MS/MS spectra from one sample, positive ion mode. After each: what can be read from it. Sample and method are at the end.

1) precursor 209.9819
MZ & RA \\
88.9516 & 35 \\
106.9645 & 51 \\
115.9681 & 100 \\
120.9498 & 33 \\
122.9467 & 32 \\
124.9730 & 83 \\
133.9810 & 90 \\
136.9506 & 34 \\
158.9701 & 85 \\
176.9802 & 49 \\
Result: Likely inorganic or metal-containing ion. Elutes at 2.0 min.

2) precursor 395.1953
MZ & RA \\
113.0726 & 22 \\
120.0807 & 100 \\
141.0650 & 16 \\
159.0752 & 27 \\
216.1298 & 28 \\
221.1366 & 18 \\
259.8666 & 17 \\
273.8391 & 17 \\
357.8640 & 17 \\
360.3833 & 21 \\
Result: Formula: undetermined. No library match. Elutes at 2.3 min.

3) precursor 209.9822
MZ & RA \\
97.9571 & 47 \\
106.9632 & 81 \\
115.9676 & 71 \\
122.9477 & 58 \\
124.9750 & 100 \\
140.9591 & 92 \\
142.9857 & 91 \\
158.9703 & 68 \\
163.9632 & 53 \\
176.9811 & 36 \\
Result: Likely inorganic or metal-containing ion. Elutes at 2.1 min.

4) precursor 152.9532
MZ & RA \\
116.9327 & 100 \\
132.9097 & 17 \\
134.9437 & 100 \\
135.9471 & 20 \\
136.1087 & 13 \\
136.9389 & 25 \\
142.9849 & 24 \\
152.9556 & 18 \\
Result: Likely inorganic or metal-containing ion. Elutes at 2.2 min.

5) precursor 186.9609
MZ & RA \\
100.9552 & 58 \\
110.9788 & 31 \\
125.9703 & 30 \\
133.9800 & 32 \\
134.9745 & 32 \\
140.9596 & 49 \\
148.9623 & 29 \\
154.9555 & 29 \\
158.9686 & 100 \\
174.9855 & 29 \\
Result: Likely inorganic or metal-containing ion. Elutes at 2.0 min.

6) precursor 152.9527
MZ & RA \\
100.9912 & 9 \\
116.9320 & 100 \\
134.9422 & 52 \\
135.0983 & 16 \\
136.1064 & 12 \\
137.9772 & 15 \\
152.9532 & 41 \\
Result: Likely inorganic or metal-containing ion. Elutes at 2.2 min.

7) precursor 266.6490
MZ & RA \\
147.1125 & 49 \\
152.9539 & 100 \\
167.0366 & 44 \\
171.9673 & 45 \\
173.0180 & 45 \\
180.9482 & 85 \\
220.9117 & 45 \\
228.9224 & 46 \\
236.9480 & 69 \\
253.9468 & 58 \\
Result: Likely inorganic or metal-containing ion. Elutes at 2.0 min.

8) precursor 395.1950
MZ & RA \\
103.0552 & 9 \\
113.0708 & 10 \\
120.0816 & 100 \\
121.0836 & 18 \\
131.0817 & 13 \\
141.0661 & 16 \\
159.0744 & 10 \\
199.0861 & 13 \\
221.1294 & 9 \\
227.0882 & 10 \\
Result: Tentative composition C18H27N4O6+. Elutes at 2.3 min.
Peaks:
- 103.0552 = C8H7+
- 113.0708 = C5H9N2O+
- 120.0816 = C8H10N+
- 131.0817 = C5H11N2O2+
- 141.0661 = C6H9N2O2+
- 221.1294 = C12H17N2O2+ (loss of C6H10N2O4)

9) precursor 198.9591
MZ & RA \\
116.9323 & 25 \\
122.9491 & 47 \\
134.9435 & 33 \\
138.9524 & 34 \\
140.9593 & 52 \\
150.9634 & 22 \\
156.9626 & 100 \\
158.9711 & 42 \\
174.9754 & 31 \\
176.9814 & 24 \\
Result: Likely inorganic or metal-containing ion. Elutes at 2.0 min.

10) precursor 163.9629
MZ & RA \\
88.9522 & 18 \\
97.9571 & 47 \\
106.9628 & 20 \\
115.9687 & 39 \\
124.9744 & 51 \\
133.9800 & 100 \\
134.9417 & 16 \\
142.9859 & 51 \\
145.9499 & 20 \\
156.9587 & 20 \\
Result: Likely inorganic or metal-containing ion. Elutes at 2.2 min.

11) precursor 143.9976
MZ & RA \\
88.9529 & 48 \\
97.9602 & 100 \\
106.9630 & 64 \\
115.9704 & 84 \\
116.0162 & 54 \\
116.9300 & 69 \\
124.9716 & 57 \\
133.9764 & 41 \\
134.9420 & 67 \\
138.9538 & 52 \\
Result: Likely inorganic or metal-containing ion. Elutes at 2.2 min.

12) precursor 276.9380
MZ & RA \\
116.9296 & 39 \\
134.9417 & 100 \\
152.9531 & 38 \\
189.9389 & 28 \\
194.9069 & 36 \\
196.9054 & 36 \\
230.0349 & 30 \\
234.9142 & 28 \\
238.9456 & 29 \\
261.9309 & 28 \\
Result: Likely inorganic or metal-containing ion. Elutes at 2.4 min.

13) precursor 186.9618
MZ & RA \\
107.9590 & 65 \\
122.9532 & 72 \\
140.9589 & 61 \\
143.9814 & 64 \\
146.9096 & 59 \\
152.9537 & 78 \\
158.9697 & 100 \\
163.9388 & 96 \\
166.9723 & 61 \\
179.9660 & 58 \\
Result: Likely inorganic or metal-containing ion. Elutes at 2.1 min.

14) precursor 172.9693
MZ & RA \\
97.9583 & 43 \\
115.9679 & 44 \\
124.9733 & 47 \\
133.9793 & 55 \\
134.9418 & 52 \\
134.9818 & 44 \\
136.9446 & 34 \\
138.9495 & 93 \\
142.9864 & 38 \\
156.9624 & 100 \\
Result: Likely inorganic or metal-containing ion. This scan alone may not settle the call. Elutes at 2.2 min.

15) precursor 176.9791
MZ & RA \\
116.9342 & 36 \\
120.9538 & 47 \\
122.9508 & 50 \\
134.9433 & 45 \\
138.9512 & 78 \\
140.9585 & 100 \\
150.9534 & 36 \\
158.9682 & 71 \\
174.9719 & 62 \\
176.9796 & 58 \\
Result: Likely inorganic or metal-containing ion. Elutes at 2.4 min.

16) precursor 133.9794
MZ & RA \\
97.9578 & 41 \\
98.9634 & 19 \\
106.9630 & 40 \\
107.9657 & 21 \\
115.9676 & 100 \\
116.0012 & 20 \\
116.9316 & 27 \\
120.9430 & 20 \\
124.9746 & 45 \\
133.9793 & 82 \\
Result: Likely inorganic or metal-containing ion. Elutes at 2.1 min.

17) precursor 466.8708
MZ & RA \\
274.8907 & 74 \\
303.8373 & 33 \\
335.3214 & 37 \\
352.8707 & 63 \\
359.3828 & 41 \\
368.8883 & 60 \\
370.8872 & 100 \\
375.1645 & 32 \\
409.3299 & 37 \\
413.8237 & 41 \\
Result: Likely inorganic or metal-containing ion. Elutes at 2.5 min.

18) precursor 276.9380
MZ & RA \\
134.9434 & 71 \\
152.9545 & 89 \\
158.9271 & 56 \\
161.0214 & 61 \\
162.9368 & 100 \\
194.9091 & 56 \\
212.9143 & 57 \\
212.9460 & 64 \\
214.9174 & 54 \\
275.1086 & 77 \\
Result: Likely inorganic or metal-containing ion. Elutes at 2.4 min.

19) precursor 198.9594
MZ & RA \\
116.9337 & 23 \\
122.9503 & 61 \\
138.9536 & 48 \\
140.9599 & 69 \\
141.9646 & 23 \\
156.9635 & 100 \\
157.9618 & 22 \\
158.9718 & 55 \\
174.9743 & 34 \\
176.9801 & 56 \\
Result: Likely inorganic or metal-containing ion. Elutes at 2.0 min.

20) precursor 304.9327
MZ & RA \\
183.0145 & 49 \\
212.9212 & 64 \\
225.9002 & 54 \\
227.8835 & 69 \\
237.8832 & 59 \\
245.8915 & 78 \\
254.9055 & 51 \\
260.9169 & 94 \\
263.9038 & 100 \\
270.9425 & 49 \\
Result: Likely inorganic or metal-containing ion. Elutes at 2.1 min.

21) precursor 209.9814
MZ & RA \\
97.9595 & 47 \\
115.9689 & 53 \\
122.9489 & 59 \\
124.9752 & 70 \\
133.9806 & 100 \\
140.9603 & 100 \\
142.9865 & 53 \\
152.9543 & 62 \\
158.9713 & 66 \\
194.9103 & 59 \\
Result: Likely inorganic or metal-containing ion. Elutes at 2.2 min.

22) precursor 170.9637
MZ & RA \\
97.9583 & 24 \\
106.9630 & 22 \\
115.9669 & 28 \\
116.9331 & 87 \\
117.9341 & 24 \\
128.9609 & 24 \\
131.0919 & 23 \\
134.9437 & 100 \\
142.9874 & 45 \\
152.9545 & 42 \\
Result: Likely inorganic or metal-containing ion. Elutes at 2.4 min.

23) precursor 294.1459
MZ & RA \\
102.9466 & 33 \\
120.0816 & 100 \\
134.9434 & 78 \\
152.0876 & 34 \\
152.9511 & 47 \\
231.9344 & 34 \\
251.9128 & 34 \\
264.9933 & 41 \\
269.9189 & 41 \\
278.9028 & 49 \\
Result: Tentative composition C14H20N3O4+. This scan alone may not settle the call. Much of the strong signal is not assigned to this ion. Elutes at 2.1 min.

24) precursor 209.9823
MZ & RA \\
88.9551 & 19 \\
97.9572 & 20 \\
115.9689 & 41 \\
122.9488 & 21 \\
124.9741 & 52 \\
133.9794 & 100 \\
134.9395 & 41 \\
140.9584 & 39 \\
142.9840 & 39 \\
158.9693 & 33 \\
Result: Likely inorganic or metal-containing ion. Elutes at 2.3 min.

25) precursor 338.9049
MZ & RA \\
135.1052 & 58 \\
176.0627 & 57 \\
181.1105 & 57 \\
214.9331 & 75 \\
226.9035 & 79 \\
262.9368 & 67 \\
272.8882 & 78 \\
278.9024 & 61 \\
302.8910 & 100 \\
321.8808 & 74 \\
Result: Likely inorganic or metal-containing ion. Elutes at 2.1 min.

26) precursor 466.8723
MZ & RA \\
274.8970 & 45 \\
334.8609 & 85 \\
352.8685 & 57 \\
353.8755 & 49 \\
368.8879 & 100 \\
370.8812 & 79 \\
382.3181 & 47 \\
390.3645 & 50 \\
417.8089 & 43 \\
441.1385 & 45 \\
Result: Likely inorganic or metal-containing ion. Elutes at 2.4 min.

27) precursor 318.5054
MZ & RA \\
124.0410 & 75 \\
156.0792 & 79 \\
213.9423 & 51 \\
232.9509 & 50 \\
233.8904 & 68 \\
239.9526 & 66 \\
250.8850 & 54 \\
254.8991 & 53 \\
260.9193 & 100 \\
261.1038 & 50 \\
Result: Likely inorganic or metal-containing ion. Elutes at 2.4 min.

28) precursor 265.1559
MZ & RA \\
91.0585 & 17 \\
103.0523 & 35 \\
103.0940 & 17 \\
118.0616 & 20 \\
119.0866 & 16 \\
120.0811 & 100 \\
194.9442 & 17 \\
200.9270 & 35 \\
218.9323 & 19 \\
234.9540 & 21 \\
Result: Tentative composition C14H21N2O3+. This scan alone may not settle the call. Much of the strong signal is not assigned to this ion. Elutes at 2.4 min.

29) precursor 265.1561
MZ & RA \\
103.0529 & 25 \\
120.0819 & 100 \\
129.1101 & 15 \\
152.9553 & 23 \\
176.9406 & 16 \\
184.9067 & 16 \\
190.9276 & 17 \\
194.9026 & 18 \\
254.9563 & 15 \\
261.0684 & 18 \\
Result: Tentative composition C14H21N2O3+. This scan alone may not settle the call. Much of the strong signal is not assigned to this ion. Elutes at 2.4 min.

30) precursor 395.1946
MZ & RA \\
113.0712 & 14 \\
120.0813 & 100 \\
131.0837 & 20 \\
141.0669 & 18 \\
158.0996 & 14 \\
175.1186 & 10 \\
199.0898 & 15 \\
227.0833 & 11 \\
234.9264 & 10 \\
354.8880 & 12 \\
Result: Tentative composition C18H27N4O6+. Elutes at 2.3 min.
Peaks:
- 113.0712 = C5H9N2O+
- 120.0813 = C8H10N+
- 141.0669 = C6H9N2O2+

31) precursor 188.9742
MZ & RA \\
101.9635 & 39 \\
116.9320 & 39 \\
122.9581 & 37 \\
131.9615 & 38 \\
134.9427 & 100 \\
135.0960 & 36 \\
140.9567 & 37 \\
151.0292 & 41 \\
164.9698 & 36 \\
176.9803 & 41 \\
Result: Likely inorganic or metal-containing ion. Elutes at 2.0 min.

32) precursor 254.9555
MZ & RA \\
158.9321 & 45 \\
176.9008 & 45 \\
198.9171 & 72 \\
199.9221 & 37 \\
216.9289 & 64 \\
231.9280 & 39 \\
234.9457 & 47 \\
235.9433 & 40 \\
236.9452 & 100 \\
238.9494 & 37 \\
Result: Likely inorganic or metal-containing ion. Elutes at 2.4 min.

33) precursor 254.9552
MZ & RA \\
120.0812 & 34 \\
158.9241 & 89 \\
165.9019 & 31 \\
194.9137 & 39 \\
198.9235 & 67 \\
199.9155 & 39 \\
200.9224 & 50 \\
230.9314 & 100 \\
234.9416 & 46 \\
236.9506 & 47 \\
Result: Likely inorganic or metal-containing ion. Elutes at 2.3 min.

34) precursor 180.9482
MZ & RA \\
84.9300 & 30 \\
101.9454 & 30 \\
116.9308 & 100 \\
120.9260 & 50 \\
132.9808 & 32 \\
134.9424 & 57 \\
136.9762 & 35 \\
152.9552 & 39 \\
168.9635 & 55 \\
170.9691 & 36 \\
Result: Likely inorganic or metal-containing ion. Elutes at 2.3 min.

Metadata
Source: Homo sapiens
Mass spectrometer: maXis
Preparation in this study: Mucus samples analysed by UPLC-MS/MS on a maXis QTOF instrument.
Sample metadata: material: sinus mucus
Title: CF sinusitis samples
Keywords: cystic fibrosis, sinusitis, sputum
